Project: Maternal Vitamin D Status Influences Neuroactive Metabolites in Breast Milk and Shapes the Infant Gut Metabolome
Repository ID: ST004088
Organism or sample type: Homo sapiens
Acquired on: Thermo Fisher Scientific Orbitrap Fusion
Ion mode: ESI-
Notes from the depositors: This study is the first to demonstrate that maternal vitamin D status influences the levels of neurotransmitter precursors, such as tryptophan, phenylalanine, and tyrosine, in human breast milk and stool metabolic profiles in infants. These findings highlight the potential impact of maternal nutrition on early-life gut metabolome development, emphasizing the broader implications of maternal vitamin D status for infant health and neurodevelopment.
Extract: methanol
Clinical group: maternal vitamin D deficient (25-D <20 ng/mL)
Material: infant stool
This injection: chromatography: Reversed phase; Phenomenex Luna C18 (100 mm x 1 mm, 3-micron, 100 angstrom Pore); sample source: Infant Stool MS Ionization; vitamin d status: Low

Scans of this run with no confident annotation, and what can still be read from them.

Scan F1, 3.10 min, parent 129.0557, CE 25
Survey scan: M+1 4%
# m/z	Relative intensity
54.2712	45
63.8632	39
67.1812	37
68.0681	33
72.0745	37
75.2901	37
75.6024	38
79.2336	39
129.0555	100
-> Composition C6H9O3-; not identified further. This scan alone may not settle the call. Much of the strong signal is not assigned to this ion.

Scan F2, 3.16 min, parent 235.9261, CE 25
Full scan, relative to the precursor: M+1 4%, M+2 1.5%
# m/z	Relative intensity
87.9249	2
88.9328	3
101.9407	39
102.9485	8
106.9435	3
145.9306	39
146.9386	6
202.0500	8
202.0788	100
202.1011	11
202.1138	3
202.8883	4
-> Reads as inorganic or metal-containing ion. Confidence 0.80.

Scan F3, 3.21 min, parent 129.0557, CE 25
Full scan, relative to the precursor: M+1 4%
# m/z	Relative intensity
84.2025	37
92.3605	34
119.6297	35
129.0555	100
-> Composition C6H9O3-; not identified further. This scan alone may not settle the call.

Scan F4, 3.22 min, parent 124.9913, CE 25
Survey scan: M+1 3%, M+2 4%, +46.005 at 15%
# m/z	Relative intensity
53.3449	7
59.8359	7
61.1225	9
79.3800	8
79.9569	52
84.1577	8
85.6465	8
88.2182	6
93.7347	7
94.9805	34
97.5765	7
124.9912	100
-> Likely Isethionic acid, O=S(=O)(O)CCO (C2H6O4S, [M-H]-). Likely class: Organic sulfonic acids and derivatives. Confidence 0.88.
Ranked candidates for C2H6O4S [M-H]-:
- 0.88 Isethionic acid, O=S(=O)(O)CCO
- 0.12 other
Peak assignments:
- 94.9805: CH3O3S-
- 124.9912: C2H5O4S- precursor

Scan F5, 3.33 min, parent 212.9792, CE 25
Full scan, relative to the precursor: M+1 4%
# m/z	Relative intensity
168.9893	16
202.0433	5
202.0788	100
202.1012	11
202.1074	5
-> Composition C4F7O2-; not identified further. Much of the strong signal is not assigned to this ion.

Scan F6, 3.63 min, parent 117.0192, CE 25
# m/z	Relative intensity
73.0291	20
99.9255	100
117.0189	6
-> Ion C4H5O4-, likely [M-H]- of C4H6O4; structure open. The spectrum may be mixed.

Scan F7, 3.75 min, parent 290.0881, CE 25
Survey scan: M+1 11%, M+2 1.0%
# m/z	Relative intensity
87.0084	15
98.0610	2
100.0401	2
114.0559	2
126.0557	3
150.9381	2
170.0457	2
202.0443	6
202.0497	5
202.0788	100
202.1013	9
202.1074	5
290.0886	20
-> Ion formula probably C11H16NO8-. This ion alone may not settle the call. Much of the strong signal is not assigned to this ion.

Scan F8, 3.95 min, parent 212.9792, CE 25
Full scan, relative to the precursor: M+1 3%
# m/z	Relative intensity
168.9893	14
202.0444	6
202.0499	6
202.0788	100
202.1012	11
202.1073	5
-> Composition C4F7O2-; not identified further. Much of the strong signal is not assigned to this ion.
